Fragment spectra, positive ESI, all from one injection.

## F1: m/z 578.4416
81.070,164 "C6H9+"
85.029,489 "C4H5O2+"
95.086,194 "C7H11+"
97.102,169 "C7H13+"
109.102,407 "C8H13+"
123.117,171 "C9H15+"
127.039,175 "C6H7O3+"
135.117,152 "C10H15+"
145.050,331 "C6H9O4+"
163.060,253 "C6H11O5+"
203.180,191 "C15H23+"
217.195,345 "C16H25+"
229.195,653 "C17H25+"
243.211,153 "C18H27+"
257.225,152
285.258,210
299.273,181 "C22H35+"
381.351,999
ID: Ion C34H60NO6+, likely [M+NH4]+ of C34H56O6; structure open. Likely class: Steroids and steroid derivatives. Confidence 0.99. Elutes at 42.9 min.

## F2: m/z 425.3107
57.034,83 "C3H5O+"
59.050,999 "C3H7O+"
101.060,142 "C5H9O2+"
117.091,215 "C6H13O2+"
411.259,92
ID: [M+H]+ of C21H44O8; probably PPG (7), CC(O)COC(C)COC(C)COC(C)COC(C)COC(C)COC(C)CO or a near isomer. Confidence 0.84. Elutes at 42.8 min.
Candidates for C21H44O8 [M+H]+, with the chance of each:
  PPG (7), CC(O)COC(C)COC(C)COC(C)COC(C)COC(C)COC(C)CO 32%
  CC(O)COCC(C)OCC(C)OCC(C)OCC(C)OCC(C)OCC(C)O 6%
  none of these 62%

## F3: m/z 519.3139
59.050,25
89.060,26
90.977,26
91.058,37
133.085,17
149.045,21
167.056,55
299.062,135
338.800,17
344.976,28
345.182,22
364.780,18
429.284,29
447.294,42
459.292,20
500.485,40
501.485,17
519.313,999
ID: Likely siloxane background ion. Confidence 0.95. Elutes at 42.7 min.

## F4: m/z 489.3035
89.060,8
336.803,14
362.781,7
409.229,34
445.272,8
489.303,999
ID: Best ion formula, uncertain: C23H46NaO9+. This ion alone may not settle the call. Elutes at 43.0 min.

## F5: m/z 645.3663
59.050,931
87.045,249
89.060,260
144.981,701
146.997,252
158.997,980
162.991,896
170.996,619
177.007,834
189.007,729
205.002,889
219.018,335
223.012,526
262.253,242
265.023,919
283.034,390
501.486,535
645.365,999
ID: Fragments with one fitting formula: 89.060 C4H9O2+, 87.045 C4H7O2+. Formula: undetermined. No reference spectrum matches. Elutes at 42.9 min.

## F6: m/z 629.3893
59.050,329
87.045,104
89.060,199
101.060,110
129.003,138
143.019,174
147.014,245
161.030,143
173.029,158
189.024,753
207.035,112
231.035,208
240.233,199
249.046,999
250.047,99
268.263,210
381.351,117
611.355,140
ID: Fragments with one fitting formula: 101.060 C5H9O2+, 89.060 C4H9O2+, 87.045 C4H7O2+. Formula: undetermined. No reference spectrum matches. Elutes at 42.8 min.

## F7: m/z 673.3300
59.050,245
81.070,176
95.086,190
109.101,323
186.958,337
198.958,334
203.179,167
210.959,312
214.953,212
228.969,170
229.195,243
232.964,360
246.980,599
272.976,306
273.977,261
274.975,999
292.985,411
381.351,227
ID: Fragments with one fitting formula: 109.101 C8H13+, 95.086 C7H11+, 81.070 C6H9+. Formula: undetermined. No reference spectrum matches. Elutes at 43.0 min.

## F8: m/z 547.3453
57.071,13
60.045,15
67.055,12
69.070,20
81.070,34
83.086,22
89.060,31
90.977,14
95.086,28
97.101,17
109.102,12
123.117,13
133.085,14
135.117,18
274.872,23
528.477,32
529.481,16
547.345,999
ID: Fragments with one fitting formula: 123.117 C9H15+, 109.102 C8H13+, 97.101 C7H13+, 95.086 C7H11+, 89.060 C4H9O2+, 83.086 C6H11+, 81.070 C6H9+, 69.070 C5H9+, 67.055 C5H7+. Formula: undetermined. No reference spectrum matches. Elutes at 42.8 min.

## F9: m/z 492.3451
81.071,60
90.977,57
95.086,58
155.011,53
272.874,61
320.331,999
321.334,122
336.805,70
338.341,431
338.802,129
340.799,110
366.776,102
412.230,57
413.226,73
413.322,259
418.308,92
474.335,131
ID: The ion is C25H51NO6P+. Elutes at 43.0 min.

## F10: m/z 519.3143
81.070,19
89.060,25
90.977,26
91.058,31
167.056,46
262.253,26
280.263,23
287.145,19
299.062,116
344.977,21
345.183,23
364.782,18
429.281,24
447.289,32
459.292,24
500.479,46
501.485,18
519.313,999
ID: Likely siloxane background ion. Confidence 0.95. Elutes at 42.8 min.

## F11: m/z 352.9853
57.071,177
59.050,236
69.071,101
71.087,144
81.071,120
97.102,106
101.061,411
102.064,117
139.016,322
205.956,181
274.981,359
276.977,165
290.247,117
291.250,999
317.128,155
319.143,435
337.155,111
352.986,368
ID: Fragments with one fitting formula: 97.102 C7H13+. Formula: undetermined. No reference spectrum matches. Elutes at 42.8 min.

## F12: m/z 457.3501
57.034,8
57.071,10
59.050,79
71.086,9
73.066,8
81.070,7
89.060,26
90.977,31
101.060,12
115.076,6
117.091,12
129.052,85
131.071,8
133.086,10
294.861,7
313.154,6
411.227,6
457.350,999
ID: Fragments with one fitting formula: 131.071 C6H11O3+, 117.091 C6H13O2+, 115.076 C6H11O2+, 101.060 C5H9O2+, 89.060 C4H9O2+, 81.070 C6H9+, 71.086 C5H11+. Formula: undetermined. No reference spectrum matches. Elutes at 42.9 min.

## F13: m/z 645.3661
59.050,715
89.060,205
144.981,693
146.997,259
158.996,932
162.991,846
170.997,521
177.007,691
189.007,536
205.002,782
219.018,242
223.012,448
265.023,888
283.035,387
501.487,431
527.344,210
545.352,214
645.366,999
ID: Fragments with one fitting formula: 89.060 C4H9O2+. Formula: undetermined. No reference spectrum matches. Elutes at 42.7 min.

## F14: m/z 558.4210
57.034,99 "C3H5O+"
59.050,999 "C3H7O+"
115.076,48 "C6H11O2+"
117.091,317 "C6H13O2+"
175.133,79 "C9H19O3+"
ID: Tentatively PPG (9), CC(O)COC(C)COC(C)COC(C)COC(C)COC(C)COC(C)COC(C)COC(C)CO (C27H56O10, [M+NH4]+). Likely class: Organooxygen compounds. Confidence 0.57. Elutes at 43.0 min.
Candidates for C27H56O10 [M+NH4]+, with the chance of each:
  PPG (9), CC(O)COC(C)COC(C)COC(C)COC(C)COC(C)COC(C)COC(C)COC(C)CO 57%
  none of these 43%

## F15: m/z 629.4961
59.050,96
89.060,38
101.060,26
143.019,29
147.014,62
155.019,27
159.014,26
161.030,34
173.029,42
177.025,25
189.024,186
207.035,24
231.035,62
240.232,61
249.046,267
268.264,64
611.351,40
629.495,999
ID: Fragments with one fitting formula: 101.060 C5H9O2+, 89.060 C4H9O2+. Formula: undetermined. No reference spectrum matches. Elutes at 42.9 min.

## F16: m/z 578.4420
81.070,162 "C6H9+"
85.029,544 "C4H5O2+"
95.086,248 "C7H11+"
97.101,157 "C7H13+"
109.102,473 "C8H13+"
123.117,168 "C9H15+"
127.039,185 "C6H7O3+"
145.050,315 "C6H9O4+"
149.133,150 "C11H17+"
163.060,239 "C6H11O5+"
203.180,214 "C15H23+"
217.195,340 "C16H25+"
229.195,698 "C17H25+"
243.211,158 "C18H27+"
257.227,171 "C19H29+"
285.257,188
299.274,159 "C22H35+"
381.351,999
ID: Ion C34H60NO6+, likely [M+NH4]+ of C34H56O6; structure open. Confidence 0.99. Elutes at 42.8 min.

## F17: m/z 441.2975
57.034,51 "C3H5O+"
59.050,615 "C3H7O+"
66.976,66
81.070,96 "C6H9+"
89.060,71
90.977,159
98.985,89
101.060,107 "C5H9O2+"
115.076,80 "C6H11O2+"
117.091,214 "C6H13O2+"
133.086,45
139.015,150
175.133,43 "C9H19O3+"
218.881,68
258.911,110
260.910,33
315.157,149
441.298,999 "C26H42NaO4+ precursor"
ID: [M+Na]+ of C26H42O4; a weak lead is Diisononyl phthalate, CC(C)CCCCCCOC(=O)c1ccccc1C(=O)OCCCCCCC(C)C or something close to it. Confidence 0.55. Elutes at 42.9 min.
Candidates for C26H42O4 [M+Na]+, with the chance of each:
  Diisononyl phthalate, CC(C)CCCCCCOC(=O)c1ccccc1C(=O)OCCCCCCC(C)C 55%
  Dinonyl phthalate, CCCCCCCCCOC(=O)c1ccccc1C(=O)OCCCCCCCCC 8%
  Bis(3,5,5-trimethylhexyl) phthalate, CC(CCOC(=O)c1ccccc1C(=O)OCCC(C)CC(C)(C)C)CC(C)(C)C 7%
  none of these 30%

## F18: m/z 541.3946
57.034,85 "C3H5O+"
59.050,999 "C3H7O+"
89.060,90 "C4H9O2+"
90.977,58
101.060,191 "C5H9O2+"
115.076,48 "C6H11O2+"
117.091,213 "C6H13O2+"
133.086,42 "C6H13O3+"
ID: Tentatively PPG (9), CC(O)COC(C)COC(C)COC(C)COC(C)COC(C)COC(C)COC(C)COC(C)CO (C27H56O10, [M+H]+). Confidence 0.63. Elutes at 42.8 min.
Candidates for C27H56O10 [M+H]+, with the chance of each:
  PPG (9), CC(O)COC(C)COC(C)COC(C)COC(C)COC(C)COC(C)COC(C)COC(C)CO 63%
  none of these 37%

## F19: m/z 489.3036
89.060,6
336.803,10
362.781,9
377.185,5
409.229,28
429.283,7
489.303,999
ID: Best ion formula, uncertain: C23H46NaO9+. This ion alone may not settle the call. Elutes at 42.9 min.

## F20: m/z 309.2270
57.035,76 "C3H5O+"
59.050,999 "C3H7O+"
117.092,146 "C6H13O2+"
181.087,59
294.837,67
ID: Best ion formula, uncertain: C15H33O6+. This spectrum alone may not be enough to confirm it. Confidence 0.76. Elutes at 42.8 min.

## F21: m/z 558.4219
57.034,66 "C3H5O+"
59.050,999 "C3H7O+"
66.886,109
89.060,51 "C4H9O2+"
117.091,299 "C6H13O2+"
175.133,65 "C9H19O3+"
ID: Tentatively PPG (9), CC(O)COC(C)COC(C)COC(C)COC(C)COC(C)COC(C)COC(C)COC(C)CO (C27H56O10, [M+NH4]+). Likely class: Organooxygen compounds. Confidence 0.57. Elutes at 42.9 min.
Candidates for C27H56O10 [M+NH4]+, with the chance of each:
  PPG (9), CC(O)COC(C)COC(C)COC(C)COC(C)COC(C)COC(C)COC(C)COC(C)CO 57%
  none of these 43%

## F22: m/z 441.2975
57.035,54 "C3H5O+"
59.050,600 "C3H7O+"
66.977,38
71.086,35 "C5H11+"
81.071,103 "C6H9+"
89.061,77
90.977,133
98.985,75
101.061,100 "C5H9O2+"
115.076,60 "C6H11O2+"
117.092,207 "C6H13O2+"
133.087,44
139.016,143
175.134,38 "C9H19O3+"
218.882,56
258.913,98
315.158,154 "C17H24NaO4+"
441.300,999 "C26H42NaO4+ precursor"
ID: [M+Na]+ of C26H42O4; a weak lead is Diisononyl phthalate, CC(C)CCCCCCOC(=O)c1ccccc1C(=O)OCCCCCCC(C)C or something close to it. Confidence 0.55. Elutes at 42.8 min.
Candidates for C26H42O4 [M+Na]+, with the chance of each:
  Diisononyl phthalate, CC(C)CCCCCCOC(=O)c1ccccc1C(=O)OCCCCCCC(C)C 55%
  Dinonyl phthalate, CCCCCCCCCOC(=O)c1ccccc1C(=O)OCCCCCCCCC 8%
  Bis(3,5,5-trimethylhexyl) phthalate, CC(CCOC(=O)c1ccccc1C(=O)OCCC(C)CC(C)(C)C)CC(C)(C)C 7%
  none of these 30%

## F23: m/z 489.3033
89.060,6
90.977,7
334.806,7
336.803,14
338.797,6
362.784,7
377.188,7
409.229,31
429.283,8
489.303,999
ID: Best ion formula, uncertain: C23H46NaO9+. This ion alone may not settle the call. Elutes at 42.8 min.

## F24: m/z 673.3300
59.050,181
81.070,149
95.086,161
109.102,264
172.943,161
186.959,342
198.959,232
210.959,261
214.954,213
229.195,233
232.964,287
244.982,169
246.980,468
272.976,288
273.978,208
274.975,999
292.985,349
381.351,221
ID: Fragments with one fitting formula: 109.102 C8H13+, 95.086 C7H11+, 81.070 C6H9+. Formula: undetermined. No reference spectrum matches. Elutes at 42.8 min.

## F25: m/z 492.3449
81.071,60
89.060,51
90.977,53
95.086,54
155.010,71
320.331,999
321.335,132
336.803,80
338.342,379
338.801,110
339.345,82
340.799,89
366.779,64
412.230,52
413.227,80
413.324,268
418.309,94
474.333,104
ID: The ion is C25H51NO6P+. Elutes at 42.8 min.

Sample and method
Species: Bathymodiolus brooksi
Acquired on: Q Exactive
Study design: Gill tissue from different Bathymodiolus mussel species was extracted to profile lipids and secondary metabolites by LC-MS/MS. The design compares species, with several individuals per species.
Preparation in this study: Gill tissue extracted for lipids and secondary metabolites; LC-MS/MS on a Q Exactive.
Run details: material: gill tissue
Project: Bathymodiolus comp
MassIVE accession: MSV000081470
